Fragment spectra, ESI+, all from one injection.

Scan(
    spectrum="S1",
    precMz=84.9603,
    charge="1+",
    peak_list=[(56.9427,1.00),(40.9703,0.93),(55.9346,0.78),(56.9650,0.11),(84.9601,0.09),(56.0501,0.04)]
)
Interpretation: Likely inorganic or metal-containing ion.

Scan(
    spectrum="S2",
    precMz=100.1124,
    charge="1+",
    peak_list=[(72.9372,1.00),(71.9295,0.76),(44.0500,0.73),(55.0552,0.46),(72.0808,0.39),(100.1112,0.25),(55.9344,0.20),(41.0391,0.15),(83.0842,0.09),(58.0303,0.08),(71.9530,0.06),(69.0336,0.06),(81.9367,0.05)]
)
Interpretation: Likely formula C6H13N ([M+H]+, ion C6H14N+).

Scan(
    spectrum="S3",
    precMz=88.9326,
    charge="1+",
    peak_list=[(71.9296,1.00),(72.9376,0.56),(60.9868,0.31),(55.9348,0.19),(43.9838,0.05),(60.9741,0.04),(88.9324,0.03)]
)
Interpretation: Likely inorganic or metal-containing ion.

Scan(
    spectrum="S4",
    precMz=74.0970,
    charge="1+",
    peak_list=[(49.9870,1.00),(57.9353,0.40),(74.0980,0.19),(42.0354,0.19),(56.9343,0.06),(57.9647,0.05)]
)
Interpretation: Ion formula C4H12N+; adduct and structure open. May be an in-source fragment. Some main peaks are unassigned, so the spectrum may be mixed.

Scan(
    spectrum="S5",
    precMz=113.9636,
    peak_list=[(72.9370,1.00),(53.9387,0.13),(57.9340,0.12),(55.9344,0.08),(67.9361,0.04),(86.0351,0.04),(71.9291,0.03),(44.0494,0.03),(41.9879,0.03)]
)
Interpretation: Likely inorganic or metal-containing ion.

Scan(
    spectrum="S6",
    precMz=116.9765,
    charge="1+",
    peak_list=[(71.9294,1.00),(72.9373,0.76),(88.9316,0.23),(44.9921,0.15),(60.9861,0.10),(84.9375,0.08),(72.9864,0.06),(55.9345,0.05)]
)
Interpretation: Likely inorganic or metal-containing ion.

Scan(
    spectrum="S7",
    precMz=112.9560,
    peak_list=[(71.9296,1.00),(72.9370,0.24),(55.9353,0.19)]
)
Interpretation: Likely inorganic or metal-containing ion.

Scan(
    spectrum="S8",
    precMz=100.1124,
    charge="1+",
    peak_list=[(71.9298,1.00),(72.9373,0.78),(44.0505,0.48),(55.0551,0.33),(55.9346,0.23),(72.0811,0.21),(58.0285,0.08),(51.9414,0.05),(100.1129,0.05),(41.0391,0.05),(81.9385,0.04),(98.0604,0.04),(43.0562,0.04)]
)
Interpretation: Best ion formula, uncertain: C6H14N+. The call may need more than this one scan. Some main peaks are unassigned, so the spectrum may be mixed.

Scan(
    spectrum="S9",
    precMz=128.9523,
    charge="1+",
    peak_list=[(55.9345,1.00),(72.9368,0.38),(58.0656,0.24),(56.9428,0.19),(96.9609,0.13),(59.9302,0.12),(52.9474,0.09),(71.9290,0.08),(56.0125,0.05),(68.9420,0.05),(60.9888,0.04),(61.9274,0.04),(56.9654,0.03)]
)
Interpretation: Likely inorganic or metal-containing ion.

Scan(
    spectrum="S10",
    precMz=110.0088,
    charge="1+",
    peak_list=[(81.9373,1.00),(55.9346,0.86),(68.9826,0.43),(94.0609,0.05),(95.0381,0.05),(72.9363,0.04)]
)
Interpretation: Likely inorganic or metal-containing ion.

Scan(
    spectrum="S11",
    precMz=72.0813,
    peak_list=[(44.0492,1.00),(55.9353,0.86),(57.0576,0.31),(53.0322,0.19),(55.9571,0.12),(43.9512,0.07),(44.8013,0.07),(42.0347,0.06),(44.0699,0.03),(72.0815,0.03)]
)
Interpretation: Ion formula C4H10N+; adduct and structure open. May be an in-source fragment.
Peaks: 72.0815 = C4H10N+ (precursor); 44.0492 = C2H6N+; 42.0347 = C2H4N+

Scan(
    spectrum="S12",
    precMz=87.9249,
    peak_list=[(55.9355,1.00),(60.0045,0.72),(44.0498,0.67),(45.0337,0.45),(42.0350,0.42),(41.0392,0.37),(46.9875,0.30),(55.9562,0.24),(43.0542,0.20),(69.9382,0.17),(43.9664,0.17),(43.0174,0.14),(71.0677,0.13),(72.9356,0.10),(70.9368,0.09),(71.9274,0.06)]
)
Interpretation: Likely inorganic or metal-containing ion. A better scan would help confirm this.

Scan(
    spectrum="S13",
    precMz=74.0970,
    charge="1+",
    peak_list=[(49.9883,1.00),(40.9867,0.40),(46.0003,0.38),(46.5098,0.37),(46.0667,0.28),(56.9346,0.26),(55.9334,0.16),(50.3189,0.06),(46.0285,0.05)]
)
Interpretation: Ion formula C4H12N+; adduct and structure open. May be an in-source fragment. Some main peaks are unassigned, so the spectrum may be mixed.

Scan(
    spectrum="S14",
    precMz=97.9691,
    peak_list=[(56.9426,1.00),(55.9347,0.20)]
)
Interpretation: Likely inorganic or metal-containing ion.

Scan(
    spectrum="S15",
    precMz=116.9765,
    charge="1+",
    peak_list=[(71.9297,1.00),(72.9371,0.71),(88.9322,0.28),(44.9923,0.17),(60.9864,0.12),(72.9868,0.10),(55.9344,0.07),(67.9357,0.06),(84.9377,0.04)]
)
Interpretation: Likely inorganic or metal-containing ion.

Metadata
Organism: Homo sapiens
Acquired on: 6545 Q-TOF LC/MS
Dose: 30 uL injection
Data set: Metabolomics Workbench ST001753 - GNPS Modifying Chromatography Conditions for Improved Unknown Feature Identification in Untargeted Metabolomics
